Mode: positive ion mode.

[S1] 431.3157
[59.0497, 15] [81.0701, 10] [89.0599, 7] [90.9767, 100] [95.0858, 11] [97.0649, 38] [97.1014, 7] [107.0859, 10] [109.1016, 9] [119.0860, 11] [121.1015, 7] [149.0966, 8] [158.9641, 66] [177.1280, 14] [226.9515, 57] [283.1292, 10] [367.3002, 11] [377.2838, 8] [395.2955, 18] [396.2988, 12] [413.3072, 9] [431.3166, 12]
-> Ion formula C27H43O4+; adduct and structure open. Some main peaks are unassigned, so the spectrum may be mixed. Retention 5.3 min.

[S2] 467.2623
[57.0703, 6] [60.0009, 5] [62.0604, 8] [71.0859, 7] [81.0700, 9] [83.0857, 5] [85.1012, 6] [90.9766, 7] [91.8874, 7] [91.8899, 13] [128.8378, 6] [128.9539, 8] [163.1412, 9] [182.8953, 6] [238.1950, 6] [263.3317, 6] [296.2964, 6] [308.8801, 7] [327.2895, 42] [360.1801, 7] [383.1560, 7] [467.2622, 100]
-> Best ion formula, uncertain: C23H40NaO8+. This ion alone may not settle the call. Retention 5.3 min.

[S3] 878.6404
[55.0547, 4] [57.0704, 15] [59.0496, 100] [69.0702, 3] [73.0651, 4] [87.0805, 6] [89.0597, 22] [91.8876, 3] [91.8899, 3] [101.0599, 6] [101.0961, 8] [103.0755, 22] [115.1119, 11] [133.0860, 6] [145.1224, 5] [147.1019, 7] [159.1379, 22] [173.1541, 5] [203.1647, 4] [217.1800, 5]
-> Best ion formula, uncertain: C43H92NO16+. Estimated probability 0.59. Retention 5.4 min.
Fragment ions: m/z 55.0547 C4H7+; m/z 57.0704 C4H9+; m/z 59.0496 C3H7O+; m/z 87.0805 C5H11O+; m/z 89.0597 C4H9O2+; m/z 101.0599 C5H9O2+; m/z 101.0961 C6H13O+; m/z 103.0755 C5H11O2+; m/z 115.1119 C7H15O+; m/z 133.0860 C6H13O3+; m/z 145.1224 C8H17O2+; m/z 147.1019 C7H15O3+; m/z 159.1379 C9H19O2+; m/z 173.1541 C10H21O2+; m/z 217.1800 C12H25O3+

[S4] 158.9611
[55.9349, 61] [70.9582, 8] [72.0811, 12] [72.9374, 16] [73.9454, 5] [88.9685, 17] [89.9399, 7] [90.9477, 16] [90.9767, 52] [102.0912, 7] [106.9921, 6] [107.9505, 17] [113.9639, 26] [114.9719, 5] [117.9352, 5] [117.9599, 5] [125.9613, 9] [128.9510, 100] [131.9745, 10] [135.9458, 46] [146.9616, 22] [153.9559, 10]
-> Reads as inorganic or metal-containing ion. Estimated probability 0.80. Retention 5.4 min.

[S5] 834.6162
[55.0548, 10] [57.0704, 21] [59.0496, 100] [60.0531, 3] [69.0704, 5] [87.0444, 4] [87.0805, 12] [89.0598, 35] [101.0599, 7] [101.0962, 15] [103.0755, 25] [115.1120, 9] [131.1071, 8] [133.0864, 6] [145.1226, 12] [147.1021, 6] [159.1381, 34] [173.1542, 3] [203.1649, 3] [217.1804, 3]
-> Likely formula C41H84O15 ([M+NH4]+, ion C41H88NO15+). Estimated probability 0.76. Retention 5.4 min.
Fragment ions: m/z 55.0548 C4H7+; m/z 57.0704 C4H9+; m/z 59.0496 C3H7O+; m/z 69.0704 C5H9+; m/z 87.0805 C5H11O+; m/z 89.0598 C4H9O2+; m/z 101.0599 C5H9O2+; m/z 101.0962 C6H13O+; m/z 103.0755 C5H11O2+; m/z 115.1120 C7H15O+; m/z 131.1071 C7H15O2+; m/z 133.0864 C6H13O3+; m/z 145.1226 C8H17O2+; m/z 147.1021 C7H15O3+; m/z 159.1381 C9H19O2+

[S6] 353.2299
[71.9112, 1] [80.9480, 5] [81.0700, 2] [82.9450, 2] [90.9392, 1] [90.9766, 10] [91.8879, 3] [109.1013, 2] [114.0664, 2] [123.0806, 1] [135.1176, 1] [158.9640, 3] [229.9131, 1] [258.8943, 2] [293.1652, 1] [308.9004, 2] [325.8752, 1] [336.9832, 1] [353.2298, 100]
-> Ion formula C18H34NaO5+; adduct and structure open. This ion alone may not settle the call. Retention 5.5 min.

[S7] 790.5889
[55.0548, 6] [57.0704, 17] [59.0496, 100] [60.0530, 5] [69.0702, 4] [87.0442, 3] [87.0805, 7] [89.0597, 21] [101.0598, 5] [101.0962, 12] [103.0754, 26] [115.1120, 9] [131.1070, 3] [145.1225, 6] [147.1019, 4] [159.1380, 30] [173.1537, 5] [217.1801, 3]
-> Likely formula C39H80O14 ([M+NH4]+, ion C39H84NO14+). Estimated probability 0.79. Retention 5.5 min.
Fragment ions: m/z 55.0548 C4H7+; m/z 57.0704 C4H9+; m/z 59.0496 C3H7O+; m/z 87.0805 C5H11O+; m/z 89.0597 C4H9O2+; m/z 101.0598 C5H9O2+; m/z 101.0962 C6H13O+; m/z 103.0754 C5H11O2+; m/z 115.1120 C7H15O+; m/z 145.1225 C8H17O2+; m/z 159.1380 C9H19O2+; m/z 173.1537 C10H21O2+

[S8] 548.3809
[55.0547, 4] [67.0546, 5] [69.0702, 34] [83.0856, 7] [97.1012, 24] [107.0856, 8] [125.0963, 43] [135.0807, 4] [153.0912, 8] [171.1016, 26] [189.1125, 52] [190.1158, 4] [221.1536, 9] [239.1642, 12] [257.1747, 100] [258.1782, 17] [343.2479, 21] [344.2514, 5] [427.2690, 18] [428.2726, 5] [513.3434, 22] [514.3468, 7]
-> Likely formula C28H50O9 ([M+NH4]+, ion C28H54NO9+). Estimated probability 0.76. Retention 5.5 min.
Fragment ions: m/z 55.0547 C4H7+; m/z 67.0546 C5H7+; m/z 69.0702 C5H9+; m/z 83.0856 C6H11+; m/z 97.1012 C7H13+; m/z 107.0856 C8H11+; m/z 125.0963 C8H13O+; m/z 135.0807 C9H11O+; m/z 153.0912 C9H13O2+; m/z 171.1016 C9H15O3+; m/z 189.1125 C9H17O4+; m/z 221.1536 C14H21O2+; m/z 239.1642 C14H23O3+; m/z 257.1747 C14H25O4+; m/z 343.2479 C19H35O5+; m/z 513.3434 C28H49O8+

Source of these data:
Species: Homo sapiens
MS platform: Q Exactive
Study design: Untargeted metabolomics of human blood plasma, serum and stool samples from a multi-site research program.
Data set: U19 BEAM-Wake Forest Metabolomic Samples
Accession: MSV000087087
